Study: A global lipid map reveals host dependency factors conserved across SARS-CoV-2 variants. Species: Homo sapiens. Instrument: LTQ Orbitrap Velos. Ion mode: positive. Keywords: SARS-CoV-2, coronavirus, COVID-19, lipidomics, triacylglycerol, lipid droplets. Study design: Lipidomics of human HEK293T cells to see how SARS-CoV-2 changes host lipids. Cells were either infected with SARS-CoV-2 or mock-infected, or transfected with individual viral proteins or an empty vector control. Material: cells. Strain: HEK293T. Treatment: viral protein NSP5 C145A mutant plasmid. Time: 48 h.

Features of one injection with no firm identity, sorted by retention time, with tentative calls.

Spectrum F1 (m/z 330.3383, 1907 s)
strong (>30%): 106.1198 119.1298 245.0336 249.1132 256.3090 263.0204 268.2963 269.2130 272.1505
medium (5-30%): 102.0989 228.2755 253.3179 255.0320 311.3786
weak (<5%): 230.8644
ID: Best ion formula, uncertain: C20H44NO2+. Much of the strong signal is not assigned to this ion.

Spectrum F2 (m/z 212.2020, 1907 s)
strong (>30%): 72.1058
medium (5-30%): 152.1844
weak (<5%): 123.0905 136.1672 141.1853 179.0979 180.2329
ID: Best ion formula, uncertain: C13H26NO+. Much of the strong signal is not assigned to this ion.

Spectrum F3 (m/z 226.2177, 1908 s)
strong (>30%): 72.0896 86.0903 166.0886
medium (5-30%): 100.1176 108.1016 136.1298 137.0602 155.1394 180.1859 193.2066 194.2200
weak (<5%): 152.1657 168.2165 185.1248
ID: Best ion formula, uncertain: C14H28NO+. This scan alone may not settle the call. Much of the strong signal is not assigned to this ion.

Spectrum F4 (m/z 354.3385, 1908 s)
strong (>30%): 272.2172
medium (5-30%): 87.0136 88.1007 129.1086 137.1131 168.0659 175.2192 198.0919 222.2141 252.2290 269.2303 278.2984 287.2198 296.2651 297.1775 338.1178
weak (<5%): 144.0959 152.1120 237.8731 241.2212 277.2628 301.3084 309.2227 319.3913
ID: Best ion formula, uncertain: C22H44NO2+. This scan alone may not settle the call. Much of the strong signal is not assigned to this ion.

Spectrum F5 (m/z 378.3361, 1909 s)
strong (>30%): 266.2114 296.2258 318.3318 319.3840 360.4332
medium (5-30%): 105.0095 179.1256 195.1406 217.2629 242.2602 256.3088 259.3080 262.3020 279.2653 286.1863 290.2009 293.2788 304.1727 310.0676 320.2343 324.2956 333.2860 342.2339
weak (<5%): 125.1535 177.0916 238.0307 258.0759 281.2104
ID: Best ion formula, uncertain: C22H45NNaO2+. This ion alone may not settle the call. Much of the strong signal is not assigned to this ion.

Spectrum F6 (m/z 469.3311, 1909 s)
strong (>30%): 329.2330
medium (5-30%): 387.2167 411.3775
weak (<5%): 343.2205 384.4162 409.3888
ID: The ion is C28H46NaO4+. This scan alone may not settle the call. Much of the strong signal is not assigned to this ion.

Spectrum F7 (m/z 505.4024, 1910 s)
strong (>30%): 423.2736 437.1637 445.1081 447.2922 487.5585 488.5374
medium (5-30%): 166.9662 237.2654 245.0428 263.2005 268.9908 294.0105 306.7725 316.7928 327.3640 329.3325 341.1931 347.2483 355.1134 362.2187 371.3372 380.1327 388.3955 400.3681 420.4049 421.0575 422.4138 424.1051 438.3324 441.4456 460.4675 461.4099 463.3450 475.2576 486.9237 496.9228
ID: Best ion formula, uncertain: C30H53N2O4+. This scan alone may not settle the call. Much of the strong signal is not assigned to this ion.

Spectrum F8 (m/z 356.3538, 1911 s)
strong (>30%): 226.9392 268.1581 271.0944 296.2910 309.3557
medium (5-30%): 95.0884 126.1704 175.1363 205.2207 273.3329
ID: Best ion formula, uncertain: C22H46NO2+. Much of the strong signal is not assigned to this ion.
